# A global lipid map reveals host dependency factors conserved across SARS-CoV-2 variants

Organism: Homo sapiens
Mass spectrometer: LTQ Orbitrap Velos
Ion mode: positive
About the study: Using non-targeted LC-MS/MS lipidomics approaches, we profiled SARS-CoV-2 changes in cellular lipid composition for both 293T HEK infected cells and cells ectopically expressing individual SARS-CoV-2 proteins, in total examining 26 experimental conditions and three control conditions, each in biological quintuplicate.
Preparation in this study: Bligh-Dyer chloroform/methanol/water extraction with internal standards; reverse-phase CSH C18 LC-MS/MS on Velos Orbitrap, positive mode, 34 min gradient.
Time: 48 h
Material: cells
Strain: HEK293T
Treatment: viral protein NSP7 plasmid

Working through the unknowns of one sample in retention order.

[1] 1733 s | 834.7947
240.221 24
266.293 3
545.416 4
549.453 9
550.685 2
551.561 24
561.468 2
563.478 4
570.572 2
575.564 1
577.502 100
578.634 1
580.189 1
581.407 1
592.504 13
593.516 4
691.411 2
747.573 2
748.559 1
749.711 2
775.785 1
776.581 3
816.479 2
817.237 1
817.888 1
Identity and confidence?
Tentative composition C53H104NO5+.

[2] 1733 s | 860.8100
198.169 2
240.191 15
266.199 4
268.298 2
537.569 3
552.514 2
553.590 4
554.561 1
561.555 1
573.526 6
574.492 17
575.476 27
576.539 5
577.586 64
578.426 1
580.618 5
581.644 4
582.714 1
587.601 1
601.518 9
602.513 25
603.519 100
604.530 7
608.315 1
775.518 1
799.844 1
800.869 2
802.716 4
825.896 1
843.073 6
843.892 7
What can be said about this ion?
Tentative composition C55H106NO5+. This scan alone may not settle the call.

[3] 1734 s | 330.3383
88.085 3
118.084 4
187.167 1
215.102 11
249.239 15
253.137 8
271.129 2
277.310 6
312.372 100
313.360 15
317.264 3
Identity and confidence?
Tentative composition C20H44NO2+. Some main peaks are unassigned, so the spectrum may be mixed.

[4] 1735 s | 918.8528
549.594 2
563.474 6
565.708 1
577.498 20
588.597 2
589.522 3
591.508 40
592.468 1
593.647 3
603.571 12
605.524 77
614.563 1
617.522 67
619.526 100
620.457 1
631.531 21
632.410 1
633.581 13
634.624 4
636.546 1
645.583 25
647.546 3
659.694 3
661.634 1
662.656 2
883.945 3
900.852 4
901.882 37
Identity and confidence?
Ion formula C58H112NO6+; adduct and structure open.

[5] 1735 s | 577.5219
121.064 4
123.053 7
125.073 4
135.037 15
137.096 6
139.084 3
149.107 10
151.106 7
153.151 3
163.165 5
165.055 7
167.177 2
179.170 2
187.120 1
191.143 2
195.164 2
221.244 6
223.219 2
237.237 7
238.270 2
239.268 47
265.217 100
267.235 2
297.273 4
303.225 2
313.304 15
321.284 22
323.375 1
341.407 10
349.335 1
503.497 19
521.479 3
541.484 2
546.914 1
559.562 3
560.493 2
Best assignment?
Tentative composition C37H69O4+. This scan alone may not settle the call. Some main peaks are unassigned, so the spectrum may be mixed.

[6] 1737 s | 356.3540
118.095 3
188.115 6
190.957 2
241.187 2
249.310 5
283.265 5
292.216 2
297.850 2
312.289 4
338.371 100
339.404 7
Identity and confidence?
Ion formula C22H46NO2+; adduct and structure open. Some main peaks are unassigned, so the spectrum may be mixed.

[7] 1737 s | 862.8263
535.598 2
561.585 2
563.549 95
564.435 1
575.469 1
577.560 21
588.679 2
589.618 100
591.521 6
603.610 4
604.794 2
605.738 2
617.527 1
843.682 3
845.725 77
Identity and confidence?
Tentative composition C55H108NO5+.

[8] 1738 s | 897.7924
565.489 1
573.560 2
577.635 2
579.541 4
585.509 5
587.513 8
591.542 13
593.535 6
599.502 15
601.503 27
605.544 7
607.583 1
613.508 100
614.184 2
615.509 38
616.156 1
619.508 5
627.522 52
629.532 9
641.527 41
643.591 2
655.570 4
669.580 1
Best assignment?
Ion formula C56H106NaO6+; adduct and structure open. This ion alone may not settle the call. Some main peaks are unassigned, so the spectrum may be mixed.

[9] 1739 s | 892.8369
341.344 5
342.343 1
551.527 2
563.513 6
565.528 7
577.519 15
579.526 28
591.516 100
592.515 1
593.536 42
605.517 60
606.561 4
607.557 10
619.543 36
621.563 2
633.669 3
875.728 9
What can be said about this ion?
Tentative composition C56H110NO6+.

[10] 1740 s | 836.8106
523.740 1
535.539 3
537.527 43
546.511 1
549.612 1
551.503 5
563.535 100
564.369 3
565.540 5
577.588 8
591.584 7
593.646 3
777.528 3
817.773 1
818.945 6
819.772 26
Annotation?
Ion formula C53H106NO5+; adduct and structure open.

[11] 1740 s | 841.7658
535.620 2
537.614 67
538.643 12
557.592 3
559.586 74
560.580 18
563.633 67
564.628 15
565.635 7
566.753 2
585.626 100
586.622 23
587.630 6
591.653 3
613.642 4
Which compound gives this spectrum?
Ion formula C53H102NaO5+; adduct and structure open. This ion alone may not settle the call.

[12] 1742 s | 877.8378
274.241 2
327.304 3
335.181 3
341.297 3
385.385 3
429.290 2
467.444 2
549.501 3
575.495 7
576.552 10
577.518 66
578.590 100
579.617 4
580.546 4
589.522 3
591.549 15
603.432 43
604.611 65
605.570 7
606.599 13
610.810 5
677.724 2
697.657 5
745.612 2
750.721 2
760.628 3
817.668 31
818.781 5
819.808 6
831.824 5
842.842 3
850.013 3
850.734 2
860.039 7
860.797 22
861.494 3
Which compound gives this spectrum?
Tentative composition C55H109N2O5+. This scan alone may not settle the call.

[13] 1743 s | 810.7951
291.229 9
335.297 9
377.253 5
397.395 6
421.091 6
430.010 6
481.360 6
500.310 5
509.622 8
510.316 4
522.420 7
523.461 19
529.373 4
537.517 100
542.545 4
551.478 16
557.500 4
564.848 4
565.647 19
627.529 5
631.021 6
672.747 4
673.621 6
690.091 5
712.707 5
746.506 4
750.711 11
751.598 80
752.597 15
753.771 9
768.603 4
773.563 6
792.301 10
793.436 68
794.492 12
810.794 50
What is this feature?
Tentative composition C51H104NO5+.

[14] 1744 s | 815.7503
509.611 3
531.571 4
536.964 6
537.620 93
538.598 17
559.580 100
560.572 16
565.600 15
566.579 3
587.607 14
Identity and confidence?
Tentative composition C51H100NaO5+. This ion alone may not settle the call.

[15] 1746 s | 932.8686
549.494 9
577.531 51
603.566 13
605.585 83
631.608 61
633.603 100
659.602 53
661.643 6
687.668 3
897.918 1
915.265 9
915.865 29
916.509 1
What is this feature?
Tentative composition C59H114NO6+.

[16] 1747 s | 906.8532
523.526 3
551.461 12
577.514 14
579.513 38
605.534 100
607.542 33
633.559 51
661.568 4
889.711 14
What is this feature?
Tentative composition C57H112NO6+. Some main peaks are unassigned, so the spectrum may be mixed.
